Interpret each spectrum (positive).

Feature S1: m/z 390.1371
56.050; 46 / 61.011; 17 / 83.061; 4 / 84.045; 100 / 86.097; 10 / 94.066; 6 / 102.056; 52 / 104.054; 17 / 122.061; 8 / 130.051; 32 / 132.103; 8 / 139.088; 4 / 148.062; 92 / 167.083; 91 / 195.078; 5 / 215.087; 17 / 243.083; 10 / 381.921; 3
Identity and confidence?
Ion formula C15H24N3O7S+; adduct and structure open. A better scan would help confirm this. (p = 0.91). RT 3.3 min.
Ranked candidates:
Glu-Met-Glu, CSCCC(NC(=O)C(N)CCC(=O)O)C(=O)NC(CCC(=O)O)C(=O)O as [M+H-H2O]+: 11%
CSCCC(NC(=O)C1CCC(=O)N1)C(=O)NC(CCC(=O)O)C(=O)O as [M+H]+ (in silico): 9%
CC=C(NC(=O)C(CCSC)NC=O)C(=O)NC(CCC(=O)O)C(=O)O as [M+H]+ (in silico): 3%
none of these: 77%

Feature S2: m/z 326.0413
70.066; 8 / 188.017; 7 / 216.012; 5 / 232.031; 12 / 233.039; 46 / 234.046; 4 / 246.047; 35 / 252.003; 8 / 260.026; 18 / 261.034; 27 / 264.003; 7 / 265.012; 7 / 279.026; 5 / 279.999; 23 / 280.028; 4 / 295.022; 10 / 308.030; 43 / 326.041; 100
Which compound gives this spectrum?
Mass differences fit H2O to 308.030, C2H6O to 279.999. [M+H]+ of C11H11N5O3S2; best candidate, uncertain: Urothion, CSc1c(C(O)CO)sc2nc3nc(N)[nH]c(=O)c3nc12. A better scan would help confirm this. (p = 0.57). RT 3.3 min.
Ranked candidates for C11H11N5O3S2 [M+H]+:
Urothion, CSc1c(C(O)CO)sc2nc3nc(N)[nH]c(=O)c3nc12: 57%
none of these: 43%

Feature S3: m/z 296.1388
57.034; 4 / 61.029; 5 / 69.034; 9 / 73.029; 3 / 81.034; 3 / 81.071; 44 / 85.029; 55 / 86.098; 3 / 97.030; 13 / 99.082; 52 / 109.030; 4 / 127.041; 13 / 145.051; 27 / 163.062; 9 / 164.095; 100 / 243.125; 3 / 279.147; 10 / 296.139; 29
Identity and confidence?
Mass differences fit C5H8O4 to 164.095. By mass alone: 85.029 C4H5O2+, 81.071 C6H9+. Tentative formulas, best first: C17H18N3O2+, score 0.37. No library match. RT 3.3 min.

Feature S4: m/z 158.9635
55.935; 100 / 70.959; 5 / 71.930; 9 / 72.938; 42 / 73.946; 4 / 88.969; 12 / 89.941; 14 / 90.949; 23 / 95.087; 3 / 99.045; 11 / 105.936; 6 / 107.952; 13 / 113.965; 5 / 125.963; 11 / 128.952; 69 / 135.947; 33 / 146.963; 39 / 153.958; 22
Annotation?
Likely inorganic or metal-containing ion. (p = 0.80). RT 3.3 min.

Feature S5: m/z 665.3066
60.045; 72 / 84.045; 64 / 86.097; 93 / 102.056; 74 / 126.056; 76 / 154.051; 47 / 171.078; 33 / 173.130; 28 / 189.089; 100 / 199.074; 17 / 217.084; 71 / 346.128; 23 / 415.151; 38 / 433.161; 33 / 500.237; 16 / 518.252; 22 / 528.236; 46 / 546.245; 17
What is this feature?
Likely formula C26H44N6O14 ([M+H]+, ion C26H45N6O14+). A better scan would help confirm this. (p = 0.75). RT 3.3 min.

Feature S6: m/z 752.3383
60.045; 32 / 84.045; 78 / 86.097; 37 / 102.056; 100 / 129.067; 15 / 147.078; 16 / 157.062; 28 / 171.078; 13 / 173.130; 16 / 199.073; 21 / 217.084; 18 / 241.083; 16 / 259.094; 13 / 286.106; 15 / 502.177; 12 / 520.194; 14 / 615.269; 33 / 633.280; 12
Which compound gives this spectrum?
Fragments: 102.056 C4H8NO2+, 86.097 C5H12N+, 84.045 C4H6NO+, 60.045 C2H6NO+. Ion formula probably C29H50N7O16+. (p = 0.62). RT 3.3 min.

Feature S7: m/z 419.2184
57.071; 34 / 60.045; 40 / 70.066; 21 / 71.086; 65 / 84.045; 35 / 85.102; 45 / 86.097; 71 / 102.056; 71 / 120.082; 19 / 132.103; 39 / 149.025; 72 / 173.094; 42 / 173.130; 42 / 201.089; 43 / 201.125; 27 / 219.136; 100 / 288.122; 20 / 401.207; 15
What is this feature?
Mass differences fit H2O to 401.207. Likely formula C17H30N4O8 ([M+H]+, ion C17H31N4O8+). Likely class: Polypeptides. A better scan would help confirm this. (p = 0.90). RT 3.3 min.

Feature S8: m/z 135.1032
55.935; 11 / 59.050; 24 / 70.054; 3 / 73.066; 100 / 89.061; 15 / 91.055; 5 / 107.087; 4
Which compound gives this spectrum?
Mass differences fit C2H6O to 89.061. [M+H]+ of C6H14O3, probably 2-(2-Ethoxyethoxy)ethanol, CCOCCOCCO. A better scan would help confirm this. (p = 0.72). RT 3.3 min.
Ranked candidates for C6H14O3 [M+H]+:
2-(2-Ethoxyethoxy)ethanol, CCOCCOCCO: 72%
none of these: 28%

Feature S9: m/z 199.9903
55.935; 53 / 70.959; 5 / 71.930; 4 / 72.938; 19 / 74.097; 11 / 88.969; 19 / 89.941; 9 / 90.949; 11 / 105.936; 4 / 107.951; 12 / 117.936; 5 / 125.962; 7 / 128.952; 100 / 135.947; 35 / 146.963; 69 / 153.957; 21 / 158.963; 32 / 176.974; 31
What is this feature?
Likely inorganic or metal-containing ion. (p = 0.80). RT 3.4 min.

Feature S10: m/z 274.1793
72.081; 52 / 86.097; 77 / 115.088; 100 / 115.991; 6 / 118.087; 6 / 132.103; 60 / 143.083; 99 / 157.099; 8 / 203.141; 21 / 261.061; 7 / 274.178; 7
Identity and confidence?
Likely formula C12H23N3O4 ([M+H]+, ion C12H24N3O4+). A better scan would help confirm this. (p = 0.74). RT 3.4 min.

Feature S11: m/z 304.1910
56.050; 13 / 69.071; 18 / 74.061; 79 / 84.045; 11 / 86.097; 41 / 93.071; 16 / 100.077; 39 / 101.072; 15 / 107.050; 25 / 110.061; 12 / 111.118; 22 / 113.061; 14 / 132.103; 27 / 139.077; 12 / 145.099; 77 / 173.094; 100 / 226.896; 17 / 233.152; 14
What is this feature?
Ion formula probably C18H26NO3+. (p = 0.74). RT 3.4 min.

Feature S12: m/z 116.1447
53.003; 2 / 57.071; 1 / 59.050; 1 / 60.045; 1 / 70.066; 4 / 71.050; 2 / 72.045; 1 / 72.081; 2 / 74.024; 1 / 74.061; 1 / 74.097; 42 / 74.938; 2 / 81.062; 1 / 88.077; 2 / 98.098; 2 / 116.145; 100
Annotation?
Mass differences fit C3H6 to 74.097. Likely formula C7H17N ([M+H]+, ion C7H18N+). A better scan would help confirm this. (p = 0.92). RT 3.4 min.
Ranked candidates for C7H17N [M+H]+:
N,N-diethylpropan-2-amine, CCN(CC)C(C)C: 9%
CCCN(CC)CC: 6%
none of these: 85%

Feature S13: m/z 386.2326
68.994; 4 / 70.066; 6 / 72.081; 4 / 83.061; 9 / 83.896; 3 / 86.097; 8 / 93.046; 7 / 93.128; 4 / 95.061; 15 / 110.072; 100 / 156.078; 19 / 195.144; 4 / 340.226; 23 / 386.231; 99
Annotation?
Mass differences fit CH2O2 to 340.226. Ion formula probably C18H32N3O6+. Likely class: Carboxylic acids and derivatives. (p = 0.89). RT 3.4 min.

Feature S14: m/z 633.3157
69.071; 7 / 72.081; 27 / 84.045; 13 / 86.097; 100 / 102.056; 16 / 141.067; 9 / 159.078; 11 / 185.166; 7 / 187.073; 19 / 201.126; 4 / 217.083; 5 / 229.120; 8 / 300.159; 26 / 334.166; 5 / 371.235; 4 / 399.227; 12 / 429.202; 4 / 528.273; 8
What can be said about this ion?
Likely formula C26H44N6O12 ([M+H]+, ion C26H45N6O12+). A better scan would help confirm this. (p = 0.76). RT 3.5 min.
Ranked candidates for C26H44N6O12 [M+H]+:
CCC(C)C(NC(=O)C(CCC(=O)O)NC(=O)CN)C(=O)NC(C(=O)NC(CCC(=O)O)C(=O)NC(CO)C(=O)O)C(C)C (in silico): 11%
none of these: 89%

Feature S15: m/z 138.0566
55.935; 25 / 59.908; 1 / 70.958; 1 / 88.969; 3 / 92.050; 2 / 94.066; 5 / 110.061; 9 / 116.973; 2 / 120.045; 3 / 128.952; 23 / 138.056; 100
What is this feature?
Mass differences fit H2O to 120.045, CO to 110.061, CO2 to 94.066. Fragment formulas: 110.061 C6H8NO+, 94.066 C6H8N+. Ion formula C7H8NO2+; adduct and structure open. RT 3.5 min.

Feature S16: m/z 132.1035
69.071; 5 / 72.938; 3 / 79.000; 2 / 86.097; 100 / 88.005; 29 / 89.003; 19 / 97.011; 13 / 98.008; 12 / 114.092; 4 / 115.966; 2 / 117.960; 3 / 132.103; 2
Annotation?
Mass differences fit CH2O2 to 86.097. Likely formula C6H13NO2 ([M+H]+, ion C6H14NO2+). A better scan would help confirm this. (p = 0.90). RT 3.5 min.
Ranked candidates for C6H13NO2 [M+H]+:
Leucine, CC(C)CC(N)C(=O)O: 12%
Isoleucine, CCC(C)C(N)C(=O)O: 6%
Norleucine, CCCCC(N)C(=O)O: 4%
none of these: 78%

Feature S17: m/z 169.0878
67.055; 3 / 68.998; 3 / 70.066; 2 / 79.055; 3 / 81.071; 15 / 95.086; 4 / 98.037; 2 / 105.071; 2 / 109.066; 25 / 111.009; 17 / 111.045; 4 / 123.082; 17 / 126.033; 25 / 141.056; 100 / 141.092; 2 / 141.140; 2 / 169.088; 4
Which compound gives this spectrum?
Mass differences fit C2H4 to 141.056, CH2O2 to 123.082, C2H4O2 to 109.066. Likely formula C9H12O3 ([M+H]+, ion C9H13O3+). A better scan would help confirm this. (p = 0.81). RT 3.5 min.

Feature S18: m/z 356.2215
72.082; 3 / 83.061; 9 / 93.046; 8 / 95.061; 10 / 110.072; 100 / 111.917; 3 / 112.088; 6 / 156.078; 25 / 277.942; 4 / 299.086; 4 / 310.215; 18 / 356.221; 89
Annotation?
Mass differences fit CH2O2 to 310.215. Likely formula C17H29N3O5 ([M+H]+, ion C17H30N3O5+). Likely class: Carboxylic acids and derivatives. A better scan would help confirm this. (p = 0.78). RT 3.5 min.

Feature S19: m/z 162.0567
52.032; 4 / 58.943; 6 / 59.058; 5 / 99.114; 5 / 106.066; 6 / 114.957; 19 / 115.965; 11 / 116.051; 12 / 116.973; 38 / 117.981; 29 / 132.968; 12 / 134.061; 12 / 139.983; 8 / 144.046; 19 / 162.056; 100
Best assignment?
Mass differences fit H2O to 144.046, CO to 134.061, CH2O2 to 116.051. Likely formula C9H7NO2 ([M+H]+, ion C9H8NO2+). RT 3.5 min.

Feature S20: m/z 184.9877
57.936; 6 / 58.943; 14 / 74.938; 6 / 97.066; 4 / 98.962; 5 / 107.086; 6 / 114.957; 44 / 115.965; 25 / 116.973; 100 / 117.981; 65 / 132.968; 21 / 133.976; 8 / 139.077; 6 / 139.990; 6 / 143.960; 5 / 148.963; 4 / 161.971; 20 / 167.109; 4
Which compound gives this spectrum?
Likely inorganic or metal-containing ion. (p = 0.80). RT 3.5 min.

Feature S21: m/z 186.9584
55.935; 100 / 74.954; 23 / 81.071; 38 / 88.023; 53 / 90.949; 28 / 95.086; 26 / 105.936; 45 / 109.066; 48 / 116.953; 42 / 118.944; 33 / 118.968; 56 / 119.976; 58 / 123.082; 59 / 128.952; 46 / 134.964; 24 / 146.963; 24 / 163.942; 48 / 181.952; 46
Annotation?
Likely inorganic or metal-containing ion. (p = 0.80). RT 3.5 min.

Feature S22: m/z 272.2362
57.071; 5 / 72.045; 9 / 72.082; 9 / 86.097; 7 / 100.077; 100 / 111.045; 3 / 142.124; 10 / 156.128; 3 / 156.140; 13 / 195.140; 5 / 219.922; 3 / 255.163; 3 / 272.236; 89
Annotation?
Ion formula probably C14H30N3O2+. A better scan would help confirm this. (p = 0.77). RT 3.5 min.

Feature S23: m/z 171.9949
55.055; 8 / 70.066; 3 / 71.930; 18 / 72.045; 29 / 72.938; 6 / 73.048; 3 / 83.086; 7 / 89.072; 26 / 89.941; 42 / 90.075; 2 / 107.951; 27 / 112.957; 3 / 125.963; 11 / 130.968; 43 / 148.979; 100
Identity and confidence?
Likely inorganic or metal-containing ion. (p = 0.80). RT 3.5 min.

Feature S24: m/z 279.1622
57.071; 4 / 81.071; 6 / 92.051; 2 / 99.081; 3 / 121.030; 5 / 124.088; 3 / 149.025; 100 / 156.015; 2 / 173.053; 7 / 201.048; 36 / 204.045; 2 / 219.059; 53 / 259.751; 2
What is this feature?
Likely formula C16H22O4 ([M+H]+, ion C16H23O4+). A better scan would help confirm this. (p = 0.92). RT 3.5 min.
Ranked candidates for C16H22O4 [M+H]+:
Dibutyl phthalate, CCCCOC(=O)c1ccccc1C(=O)OCCCC: 21%
Diisobutyl phthalate, CC(C)COC(=O)c1ccccc1C(=O)OCC(C)C: 8%
Dibutyl terephthalate, CCCCOC(=O)c1ccc(C(=O)OCCCC)cc1: 3%
di-sec-butyl phthalate, CCC(C)OC(=O)c1ccccc1C(=O)OC(C)CC: 3%
none of these: 65%

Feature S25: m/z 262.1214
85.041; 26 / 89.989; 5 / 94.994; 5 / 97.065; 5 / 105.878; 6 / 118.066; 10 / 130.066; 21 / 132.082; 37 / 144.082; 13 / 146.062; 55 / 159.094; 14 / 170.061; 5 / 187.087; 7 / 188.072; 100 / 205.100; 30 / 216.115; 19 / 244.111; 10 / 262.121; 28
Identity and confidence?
Mass differences fit H2O to 244.111, CH2O2 to 216.115. Main product ions: 188.072 C8H14NO2S+, 146.062 C9H8NO+. Ion formula probably C10H20N3O3S+. (p = 0.73). RT 3.5 min.

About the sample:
Sample origin: Mus musculus
MS platform: Q Exactive
Study: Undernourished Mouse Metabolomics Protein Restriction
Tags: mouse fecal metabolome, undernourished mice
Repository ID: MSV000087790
